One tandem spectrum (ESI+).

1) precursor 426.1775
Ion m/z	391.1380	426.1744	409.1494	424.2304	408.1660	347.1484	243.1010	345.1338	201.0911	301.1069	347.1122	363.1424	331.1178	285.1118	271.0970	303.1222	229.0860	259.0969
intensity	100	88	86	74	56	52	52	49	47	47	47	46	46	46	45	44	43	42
assignment	C20H23O8+ (loss of H2O + NH3)	precursor	C20H25O9+ (loss of NH3)	-	C20H26NO8+ (loss of H2O)	C19H23O6+ (loss of CH5NO3)	C15H15O3+	C19H21O6+ (loss of CH7NO3)	C13H13O2+	C17H17O5+	C18H19O7+ (loss of C2H9NO2)	-	C18H19O6+ (loss of C2H9NO3)	C17H17O4+	-	C17H19O5+	C14H13O3+	C15H15O4+
ID: Best ion formula, uncertain: C20H28NO9+. Estimated probability 0.84. Retention time: 312 s.

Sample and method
Listed for the study as a whole: Synechococcus, environmental samples
Mass spectrometer: Q Exactive HF-X
Preparation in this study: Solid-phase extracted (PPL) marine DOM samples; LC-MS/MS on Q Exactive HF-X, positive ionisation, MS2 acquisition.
Method: positive mode, MS2, Q Exactive HF-X
Title: DOM Interlab-LCMS 2021 - lab 18
